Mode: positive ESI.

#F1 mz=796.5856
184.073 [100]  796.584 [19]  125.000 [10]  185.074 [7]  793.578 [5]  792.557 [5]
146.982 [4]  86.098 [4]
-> Best ion formula, uncertain: C45H83NO8P+. RT = 607 s

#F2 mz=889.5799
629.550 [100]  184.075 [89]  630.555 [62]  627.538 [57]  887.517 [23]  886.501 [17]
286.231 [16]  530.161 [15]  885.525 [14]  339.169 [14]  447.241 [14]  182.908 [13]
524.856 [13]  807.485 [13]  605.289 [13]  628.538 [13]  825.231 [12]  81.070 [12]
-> Unknown. RT = 610 s

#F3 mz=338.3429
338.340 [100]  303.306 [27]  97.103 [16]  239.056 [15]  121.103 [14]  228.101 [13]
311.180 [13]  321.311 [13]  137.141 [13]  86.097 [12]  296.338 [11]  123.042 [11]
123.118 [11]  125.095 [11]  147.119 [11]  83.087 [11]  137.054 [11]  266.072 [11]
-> Unassigned. RT = 587 s

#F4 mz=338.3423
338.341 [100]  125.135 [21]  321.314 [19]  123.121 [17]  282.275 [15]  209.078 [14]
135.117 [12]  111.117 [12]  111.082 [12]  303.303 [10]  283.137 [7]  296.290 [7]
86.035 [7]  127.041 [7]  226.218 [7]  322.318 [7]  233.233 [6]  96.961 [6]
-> No annotation. RT = 588 s

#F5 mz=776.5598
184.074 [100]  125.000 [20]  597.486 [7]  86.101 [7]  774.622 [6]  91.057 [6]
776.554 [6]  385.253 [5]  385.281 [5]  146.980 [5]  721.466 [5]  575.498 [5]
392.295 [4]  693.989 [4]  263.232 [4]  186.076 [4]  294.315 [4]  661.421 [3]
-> Best ion formula, uncertain: C45H79NO7P+. RT = 595 s

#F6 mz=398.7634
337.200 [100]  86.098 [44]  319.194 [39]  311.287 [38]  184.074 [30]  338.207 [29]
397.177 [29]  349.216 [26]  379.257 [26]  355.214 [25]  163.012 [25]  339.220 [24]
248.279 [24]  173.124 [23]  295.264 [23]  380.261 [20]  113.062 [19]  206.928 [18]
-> No annotation. RT = 601 s

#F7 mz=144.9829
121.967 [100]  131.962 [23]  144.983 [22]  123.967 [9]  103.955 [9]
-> Reads as inorganic or metal-containing ion. RT = 603 s

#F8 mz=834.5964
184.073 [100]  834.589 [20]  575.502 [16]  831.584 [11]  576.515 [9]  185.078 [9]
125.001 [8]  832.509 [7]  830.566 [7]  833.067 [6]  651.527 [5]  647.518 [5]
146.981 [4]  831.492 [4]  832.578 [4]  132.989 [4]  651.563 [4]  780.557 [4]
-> Peaks explained: 647.518 C40H72O4P+, 125.001 C2H6O4P+. Best ion formula, uncertain: C48H85NO8P+. RT = 596 s

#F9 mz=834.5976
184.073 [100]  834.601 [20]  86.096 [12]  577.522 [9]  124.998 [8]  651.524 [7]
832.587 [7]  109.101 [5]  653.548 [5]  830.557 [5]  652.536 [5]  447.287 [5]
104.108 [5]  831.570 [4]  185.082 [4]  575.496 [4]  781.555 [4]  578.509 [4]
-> Assigned ions: 577.522 C37H69O4+, 184.073 C5H15NO4P+, 109.101 C8H13+, 86.096 C5H12N+. Ion C48H85NO8P+, likely [M+H]+ of C48H84NO8P; structure open. RT = 614 s

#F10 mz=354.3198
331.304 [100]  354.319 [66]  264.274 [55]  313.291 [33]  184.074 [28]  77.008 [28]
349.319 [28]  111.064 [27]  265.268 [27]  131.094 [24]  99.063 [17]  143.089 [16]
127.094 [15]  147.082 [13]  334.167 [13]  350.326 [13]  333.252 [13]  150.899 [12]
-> Not annotated. RT = 605 s

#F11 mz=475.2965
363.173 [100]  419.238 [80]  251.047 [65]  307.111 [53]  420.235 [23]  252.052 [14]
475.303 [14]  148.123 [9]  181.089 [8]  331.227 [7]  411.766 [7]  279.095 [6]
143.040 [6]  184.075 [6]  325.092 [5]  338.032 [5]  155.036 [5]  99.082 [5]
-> Tentatively bis(2,4-ditert-butylphenyl) hydrogen phosphate, CC(C)(C)c1ccc(OP(=O)(O)Oc2ccc(C(C)(C)C)cc2C(C)(C)C)c(C(C)(C)C)c1 (C28H43O4P, [M+H]+). Likely class: Organic phosphoric acids and derivatives. RT = 616 s.
Ranked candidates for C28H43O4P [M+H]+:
  bis(2,4-ditert-butylphenyl) hydrogen phosphate, CC(C)(C)c1ccc(OP(=O)(O)Oc2ccc(C(C)(C)C)cc2C(C)(C)C)c(C(C)(C)C)c1, p=53%
  none of these, p=47%

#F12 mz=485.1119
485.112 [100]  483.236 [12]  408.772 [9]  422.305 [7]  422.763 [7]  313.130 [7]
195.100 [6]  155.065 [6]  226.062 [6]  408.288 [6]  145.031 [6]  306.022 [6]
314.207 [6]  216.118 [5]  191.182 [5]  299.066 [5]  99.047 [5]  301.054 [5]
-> Best ion formula, uncertain: C23H21F3N2NaO3S+. This ion alone may not settle the call. RT = 602 s

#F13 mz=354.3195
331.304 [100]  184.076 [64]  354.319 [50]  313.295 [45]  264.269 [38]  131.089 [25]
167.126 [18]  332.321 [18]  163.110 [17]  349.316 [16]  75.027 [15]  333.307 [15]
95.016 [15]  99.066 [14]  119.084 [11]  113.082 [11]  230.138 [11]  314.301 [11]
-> Not annotated. RT = 603 s

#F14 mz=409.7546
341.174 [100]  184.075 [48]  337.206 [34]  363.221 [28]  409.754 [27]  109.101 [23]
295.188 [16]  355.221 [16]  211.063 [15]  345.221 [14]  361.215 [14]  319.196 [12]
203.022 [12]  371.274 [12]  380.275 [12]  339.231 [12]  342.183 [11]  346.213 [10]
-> Unknown. RT = 609 s

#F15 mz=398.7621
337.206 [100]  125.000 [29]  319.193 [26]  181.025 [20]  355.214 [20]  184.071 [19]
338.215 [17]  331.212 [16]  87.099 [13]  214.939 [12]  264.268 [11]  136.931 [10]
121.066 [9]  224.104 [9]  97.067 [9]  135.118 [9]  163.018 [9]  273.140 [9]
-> Unknown. RT = 607 s

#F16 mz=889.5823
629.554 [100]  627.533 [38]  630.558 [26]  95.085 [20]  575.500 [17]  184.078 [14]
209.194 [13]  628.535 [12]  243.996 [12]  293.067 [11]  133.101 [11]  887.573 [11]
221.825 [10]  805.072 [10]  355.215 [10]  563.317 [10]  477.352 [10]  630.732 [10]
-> A weak lead: PI 38:3, C47H85O13P, [M+H]+. RT = 585 s

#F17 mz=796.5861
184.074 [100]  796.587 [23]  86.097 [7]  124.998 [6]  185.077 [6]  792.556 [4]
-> The ion is C45H83NO8P+. Likely class: Glycerophospholipids. A better scan would help confirm this. RT = 608 s

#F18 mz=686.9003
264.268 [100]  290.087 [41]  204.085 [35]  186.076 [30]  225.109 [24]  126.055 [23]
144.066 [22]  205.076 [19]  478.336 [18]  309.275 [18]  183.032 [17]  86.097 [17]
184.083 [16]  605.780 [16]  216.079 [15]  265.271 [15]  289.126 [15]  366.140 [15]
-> No annotation. RT = 598 s

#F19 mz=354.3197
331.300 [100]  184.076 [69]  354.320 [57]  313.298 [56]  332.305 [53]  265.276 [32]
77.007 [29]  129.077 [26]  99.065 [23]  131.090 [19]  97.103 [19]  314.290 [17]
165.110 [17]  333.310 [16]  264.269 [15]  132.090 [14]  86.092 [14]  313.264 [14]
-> No annotation. RT = 602 s

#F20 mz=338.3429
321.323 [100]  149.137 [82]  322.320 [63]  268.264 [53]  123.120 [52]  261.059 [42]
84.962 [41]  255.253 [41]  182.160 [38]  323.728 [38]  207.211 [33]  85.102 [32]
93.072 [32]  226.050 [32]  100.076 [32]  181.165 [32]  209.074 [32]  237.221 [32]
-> No annotation. RT = 586 s

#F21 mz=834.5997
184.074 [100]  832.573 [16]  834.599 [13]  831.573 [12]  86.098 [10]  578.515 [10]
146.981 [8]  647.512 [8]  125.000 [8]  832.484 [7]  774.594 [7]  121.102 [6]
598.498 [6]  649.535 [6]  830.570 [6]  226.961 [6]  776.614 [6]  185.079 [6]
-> Likely the lipid PC 40:6 (C48H84NO8P, [M+H]+). RT = 601 s

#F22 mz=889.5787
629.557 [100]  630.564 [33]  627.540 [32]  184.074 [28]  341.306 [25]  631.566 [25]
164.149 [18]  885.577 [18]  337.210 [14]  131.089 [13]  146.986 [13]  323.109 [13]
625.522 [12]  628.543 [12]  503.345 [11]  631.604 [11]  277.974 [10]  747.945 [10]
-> A weak lead: PI 38:3, C47H85O13P, [M+H]+. RT = 593 s

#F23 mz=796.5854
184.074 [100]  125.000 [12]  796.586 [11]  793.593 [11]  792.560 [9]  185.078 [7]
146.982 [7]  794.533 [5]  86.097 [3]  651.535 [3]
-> Ion C45H83NO8P+, likely [M+H]+ of C45H82NO8P; structure open. RT = 596 s

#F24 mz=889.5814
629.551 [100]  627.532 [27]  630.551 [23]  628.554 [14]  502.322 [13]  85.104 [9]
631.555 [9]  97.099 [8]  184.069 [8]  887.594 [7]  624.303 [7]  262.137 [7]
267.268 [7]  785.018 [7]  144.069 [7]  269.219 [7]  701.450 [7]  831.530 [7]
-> Ion C47H86O13P+, likely [M+H]+ of C47H85O13P; structure open. RT = 597 s

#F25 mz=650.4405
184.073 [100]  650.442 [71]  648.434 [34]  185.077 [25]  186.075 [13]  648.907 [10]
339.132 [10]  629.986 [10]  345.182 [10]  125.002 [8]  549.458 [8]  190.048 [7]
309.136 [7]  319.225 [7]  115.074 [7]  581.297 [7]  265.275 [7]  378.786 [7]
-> Ion C33H65NO9P+, likely [M+H]+ of C33H64NO9P; structure open. RT = 582 s

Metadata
Instrument: maXis 4G
Sample metadata: run type: blank
Data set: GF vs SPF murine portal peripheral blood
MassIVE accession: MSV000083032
